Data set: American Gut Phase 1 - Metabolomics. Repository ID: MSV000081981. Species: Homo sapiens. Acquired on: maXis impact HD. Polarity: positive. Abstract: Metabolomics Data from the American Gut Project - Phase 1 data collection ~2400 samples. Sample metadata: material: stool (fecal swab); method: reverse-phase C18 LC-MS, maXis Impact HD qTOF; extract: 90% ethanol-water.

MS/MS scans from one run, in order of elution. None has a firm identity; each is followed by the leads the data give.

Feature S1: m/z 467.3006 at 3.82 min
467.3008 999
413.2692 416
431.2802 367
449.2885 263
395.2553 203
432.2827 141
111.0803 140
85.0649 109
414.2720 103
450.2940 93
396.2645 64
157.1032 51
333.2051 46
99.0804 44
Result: Neutral losses: H2O to 449.2885, 2 H2O to 431.2802, 3 H2O to 413.2692. Assigned ions: 449.2885 C26H41O6+, 413.2692 C26H37O4+, 111.0803 C7H11O+, 85.0649 C5H9O+. Ion C26H43O7+, likely [M+H]+ of C26H42O7; structure open.

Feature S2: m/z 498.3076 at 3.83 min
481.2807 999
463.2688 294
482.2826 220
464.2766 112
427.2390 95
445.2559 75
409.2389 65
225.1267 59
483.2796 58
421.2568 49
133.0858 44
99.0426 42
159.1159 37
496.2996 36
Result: Neutral losses: NH3 to 481.2807, H2O + NH3 to 463.2688. Best ion formula, uncertain: C26H44NO8+. A better scan would help confirm this.

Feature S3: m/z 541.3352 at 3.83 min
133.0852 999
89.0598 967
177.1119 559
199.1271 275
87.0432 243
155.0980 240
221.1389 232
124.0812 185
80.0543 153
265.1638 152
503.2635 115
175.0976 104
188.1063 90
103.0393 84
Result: By mass alone: 103.0393 C4H7O3+, 89.0598 C4H9O2+, 87.0432 C4H7O2+. Commonly read as 89.0598 (polyethylene glycol unit), though other structures fit. No confident formula. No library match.

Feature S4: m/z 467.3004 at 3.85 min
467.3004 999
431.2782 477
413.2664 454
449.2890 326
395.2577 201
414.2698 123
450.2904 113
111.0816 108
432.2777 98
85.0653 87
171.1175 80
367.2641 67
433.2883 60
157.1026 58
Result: Neutral losses: H2O to 449.2890, 2 H2O to 431.2782. Ion C26H43O7+, likely [M+H]+ of C26H42O7; structure open.

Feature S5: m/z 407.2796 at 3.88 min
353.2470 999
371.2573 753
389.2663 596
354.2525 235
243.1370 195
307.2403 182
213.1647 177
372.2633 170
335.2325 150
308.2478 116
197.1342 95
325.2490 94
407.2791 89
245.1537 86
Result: Neutral losses: 2 H2O to 371.2573, 3 H2O to 353.2470. Tentatively 3-alpha-7-beta-12-keto, CC(CCC(=O)O)C1CCC2C3C(O)CC4CC(O)CCC4(C)C3CC(=O)C12C (C24H38O5, [M+H]+).
Ranked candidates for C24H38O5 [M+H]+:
- 3-alpha-7-beta-12-keto, CC(CCC(=O)O)C1CCC2C3C(O)CC4CC(O)CCC4(C)C3CC(=O)C12C: 56%
- 3alpha,12beta-Dihydroxy-11-oxo-5beta-cholan-24-oic Acid, CC(CCC(=O)O)C1CCC2C3CCC4CC(O)CCC4(C)C3C(=O)C(O)C12C: 5%
- CC(CCC(=O)O)C1CC(=O)C2C3CCC4CC(O)CCC4(C)C3CC(O)C12C: 4%
- something else: 35%

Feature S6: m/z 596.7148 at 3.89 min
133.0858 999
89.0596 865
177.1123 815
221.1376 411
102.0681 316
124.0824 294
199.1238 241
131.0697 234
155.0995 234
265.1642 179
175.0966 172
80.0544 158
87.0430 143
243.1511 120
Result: By mass alone: 133.0858 C6H13O3+, 131.0697 C6H11O3+, 89.0596 C4H9O2+. Commonly read as 133.0858 (polyethylene glycol unit), 89.0596 (polyethylene glycol unit), though other structures fit. No confident formula. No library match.

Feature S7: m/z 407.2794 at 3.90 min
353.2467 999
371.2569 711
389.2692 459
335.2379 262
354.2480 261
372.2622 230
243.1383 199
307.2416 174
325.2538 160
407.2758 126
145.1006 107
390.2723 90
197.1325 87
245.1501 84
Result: Neutral losses: H2O to 389.2692, 2 H2O to 371.2569, 3 H2O to 353.2467. Tentatively 3-alpha-7-beta-12-keto, CC(CCC(=O)O)C1CCC2C3C(O)CC4CC(O)CCC4(C)C3CC(=O)C12C (C24H38O5, [M+H]+). Likely class: Steroids and steroid derivatives.
Ranked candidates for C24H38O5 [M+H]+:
- 3-alpha-7-beta-12-keto, CC(CCC(=O)O)C1CCC2C3C(O)CC4CC(O)CCC4(C)C3CC(=O)C12C: 56%
- 3alpha,12beta-Dihydroxy-11-oxo-5beta-cholan-24-oic Acid, CC(CCC(=O)O)C1CCC2C3CCC4CC(O)CCC4(C)C3C(=O)C(O)C12C: 5%
- CC(CCC(=O)O)C1CC(=O)C2C3CCC4CC(O)CCC4(C)C3CC(O)C12C: 4%
- something else: 35%

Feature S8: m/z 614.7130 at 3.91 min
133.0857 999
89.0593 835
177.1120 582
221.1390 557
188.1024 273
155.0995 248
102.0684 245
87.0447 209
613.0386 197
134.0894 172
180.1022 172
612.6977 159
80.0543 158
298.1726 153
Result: By mass alone: 133.0857 C6H13O3+, 89.0593 C4H9O2+. Commonly read as 133.0857 (polyethylene glycol unit), 89.0593 (polyethylene glycol unit), though other structures fit. No confident formula. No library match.

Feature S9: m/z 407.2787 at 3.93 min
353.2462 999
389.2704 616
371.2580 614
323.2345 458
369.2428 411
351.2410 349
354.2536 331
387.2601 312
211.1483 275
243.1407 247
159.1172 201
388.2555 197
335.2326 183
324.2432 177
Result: Neutral losses: 2 H2O to 371.2580, 3 H2O to 353.2462. Assigned ions: 371.2580 C24H35O3+, 353.2462 C24H33O2+, 211.1483 C16H19+. Ion C24H39O5+, likely [M+H]+ of C24H38O5; structure open.

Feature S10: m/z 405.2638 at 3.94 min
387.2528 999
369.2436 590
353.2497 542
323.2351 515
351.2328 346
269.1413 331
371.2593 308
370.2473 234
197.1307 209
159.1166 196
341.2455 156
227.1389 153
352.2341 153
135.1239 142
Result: Neutral losses: H2O to 387.2528, 3 H2O to 351.2328. The ion is C24H37O5+. A better scan would help confirm this.

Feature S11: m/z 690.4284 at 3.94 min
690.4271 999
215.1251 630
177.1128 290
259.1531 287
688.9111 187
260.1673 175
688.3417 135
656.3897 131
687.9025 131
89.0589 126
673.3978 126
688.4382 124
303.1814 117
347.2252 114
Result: Best ion formula, uncertain: C31H64NO15+. A better scan would help confirm this.

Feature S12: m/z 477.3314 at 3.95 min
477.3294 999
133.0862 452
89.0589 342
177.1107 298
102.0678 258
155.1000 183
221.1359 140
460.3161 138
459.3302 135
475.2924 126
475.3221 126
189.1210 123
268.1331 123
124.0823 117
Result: Best ion formula, uncertain: C27H45N2O5+.

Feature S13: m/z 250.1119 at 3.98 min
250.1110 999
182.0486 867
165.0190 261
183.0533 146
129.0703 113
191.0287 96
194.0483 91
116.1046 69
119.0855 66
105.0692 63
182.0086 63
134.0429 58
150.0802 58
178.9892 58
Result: Neutral losses: C4H8 to 194.0483, C5H8 to 182.0486. Best ion formula, uncertain: C11H16N5S+.
Ranked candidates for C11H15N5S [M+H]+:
- N-(3-methylbut-2-enyl)-2-methylsulfanyl-7H-purin-6-amine, CSc1nc(NCC=C(C)C)c2[nH]cnc2n1: 41%
- something else: 59%

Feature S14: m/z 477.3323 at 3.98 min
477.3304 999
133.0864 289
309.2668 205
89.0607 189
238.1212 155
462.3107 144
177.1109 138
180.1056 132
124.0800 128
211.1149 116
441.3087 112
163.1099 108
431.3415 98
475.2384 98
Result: Best ion formula, uncertain: C27H45N2O5+.

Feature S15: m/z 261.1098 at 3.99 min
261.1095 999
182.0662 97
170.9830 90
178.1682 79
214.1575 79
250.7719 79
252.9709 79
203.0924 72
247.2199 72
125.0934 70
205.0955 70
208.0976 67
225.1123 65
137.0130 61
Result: The ion is C13H18NaO4+. Another ion of the same compound would help confirm this.

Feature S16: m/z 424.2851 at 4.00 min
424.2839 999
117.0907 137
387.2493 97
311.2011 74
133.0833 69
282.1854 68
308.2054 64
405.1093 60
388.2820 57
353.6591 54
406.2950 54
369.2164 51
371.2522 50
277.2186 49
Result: By mass alone: 117.0907 C6H13O2+. No confident formula. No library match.

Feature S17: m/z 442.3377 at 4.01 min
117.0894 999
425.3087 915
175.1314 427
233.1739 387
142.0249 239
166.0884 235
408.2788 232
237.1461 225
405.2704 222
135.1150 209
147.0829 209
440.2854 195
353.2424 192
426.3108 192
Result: Peaks explained: 425.3087 C21H45O8+, 233.1739 C12H25O4+. Best ion formula, uncertain: C21H48NO8+. Much of the strong signal is not assigned to this ion.

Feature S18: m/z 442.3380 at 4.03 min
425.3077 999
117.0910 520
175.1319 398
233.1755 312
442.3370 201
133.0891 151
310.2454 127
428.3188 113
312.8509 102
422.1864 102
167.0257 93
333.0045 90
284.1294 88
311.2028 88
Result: Best ion formula, uncertain: C21H48NO8+. A better scan would help confirm this.

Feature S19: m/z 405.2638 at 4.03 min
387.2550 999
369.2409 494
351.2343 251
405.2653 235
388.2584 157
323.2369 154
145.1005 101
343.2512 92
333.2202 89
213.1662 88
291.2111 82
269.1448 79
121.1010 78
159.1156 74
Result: Ion C24H37O5+, likely [M+H]+ of C24H36O5; structure open.

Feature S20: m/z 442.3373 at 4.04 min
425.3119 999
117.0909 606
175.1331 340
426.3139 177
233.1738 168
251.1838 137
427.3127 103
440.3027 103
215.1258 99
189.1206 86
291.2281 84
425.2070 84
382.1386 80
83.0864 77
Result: Best ion formula, uncertain: C21H48NO8+. A better scan would help confirm this.

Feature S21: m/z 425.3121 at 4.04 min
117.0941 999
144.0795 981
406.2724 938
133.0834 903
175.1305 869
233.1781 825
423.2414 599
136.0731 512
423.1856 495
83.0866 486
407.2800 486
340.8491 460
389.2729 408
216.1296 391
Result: Best ion formula, uncertain: C21H45O8+. A better scan would help confirm this.

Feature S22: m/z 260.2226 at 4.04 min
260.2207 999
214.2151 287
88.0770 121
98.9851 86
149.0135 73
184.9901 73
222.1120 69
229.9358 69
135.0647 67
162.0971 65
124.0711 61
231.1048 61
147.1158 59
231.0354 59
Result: The ion is C14H30NO3+. A better scan would help confirm this.

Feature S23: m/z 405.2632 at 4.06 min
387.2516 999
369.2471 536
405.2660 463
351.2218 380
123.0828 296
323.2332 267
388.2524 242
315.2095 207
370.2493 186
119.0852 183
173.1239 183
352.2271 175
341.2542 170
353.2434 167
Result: Neutral losses: H2O to 387.2516. Ion C24H37O5+, likely [M+H]+ of C24H36O5; structure open.

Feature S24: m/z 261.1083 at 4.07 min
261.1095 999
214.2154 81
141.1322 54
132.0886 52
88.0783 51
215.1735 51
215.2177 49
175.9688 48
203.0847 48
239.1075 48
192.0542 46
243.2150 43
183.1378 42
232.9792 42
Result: Best ion formula, uncertain: C13H18NaO4+. Another ion of the same compound would help confirm this.

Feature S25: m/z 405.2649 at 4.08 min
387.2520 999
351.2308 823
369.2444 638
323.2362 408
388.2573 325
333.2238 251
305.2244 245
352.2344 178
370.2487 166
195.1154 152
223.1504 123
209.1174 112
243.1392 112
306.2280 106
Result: Neutral losses: 2 H2O to 369.2444. Ion C24H37O5+, likely [M+H]+ of C24H36O5; structure open. A better scan would help confirm this.
Ranked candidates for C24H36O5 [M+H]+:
- 2beta,3beta-Dihydroxy-6-oxo-5alpha-chol-7-en-24-oic acid, CC(CCC(=O)O)C1CCC2C3=CC(=O)C4CC(O)C(O)CC4(C)C3CCC21C: 13%
- 3alpha,12alpha-Dihydroxy-6-oxo-5beta-chol-7-en-24-oic Acid, CC(CCC(=O)O)C1CCC2C3=CC(=O)C4CC(O)CCC4(C)C3CC(O)C21C: 8%
- 3alpha-Hydroxy-1,7-dioxo-5beta-cholan-24-oic Acid, CC(CCC(=O)O)C1CCC2C3C(=O)CC4CC(O)CC(=O)C4(C)C3CCC12C: 5%
- 7beta-hydroxy-3,12-dioxo-5beta-cholan-24-oate, CC(CCC(=O)O)C1CCC2C3C(O)CC4CC(=O)CCC4(C)C3CC(=O)C12C: 4%
- something else: 70%

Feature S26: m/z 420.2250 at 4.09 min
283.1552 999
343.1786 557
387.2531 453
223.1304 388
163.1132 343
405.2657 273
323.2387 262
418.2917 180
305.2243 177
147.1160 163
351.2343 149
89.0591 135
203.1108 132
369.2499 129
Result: By mass alone: 147.1160 C11H15+, 89.0591 C4H9O2+. No confident formula. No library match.

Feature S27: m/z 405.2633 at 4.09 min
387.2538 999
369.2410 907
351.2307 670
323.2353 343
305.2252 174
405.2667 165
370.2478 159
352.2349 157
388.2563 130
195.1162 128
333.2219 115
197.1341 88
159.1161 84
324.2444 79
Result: Neutral losses: 2 H2O to 369.2410, 3 H2O to 351.2307. Fragment formulas: 369.2410 C24H33O3+, 351.2307 C24H31O2+, 323.2353 C23H31O+, 305.2252 C23H29+. The ion is C24H37O5+.

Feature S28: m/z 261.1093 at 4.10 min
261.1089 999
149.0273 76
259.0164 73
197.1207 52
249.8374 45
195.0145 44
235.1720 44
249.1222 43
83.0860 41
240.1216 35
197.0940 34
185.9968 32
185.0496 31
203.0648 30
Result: Neutral losses: CH2O2 + H2O to 197.0940. The ion is C13H18NaO4+. Another ion of the same compound would help confirm this.

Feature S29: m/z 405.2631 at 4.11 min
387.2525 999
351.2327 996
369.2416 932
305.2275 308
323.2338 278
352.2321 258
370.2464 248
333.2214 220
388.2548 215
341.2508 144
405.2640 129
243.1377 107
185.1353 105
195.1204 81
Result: Neutral losses: H2O to 387.2525, 2 H2O to 369.2416. The ion is C24H37O5+. A better scan would help confirm this.
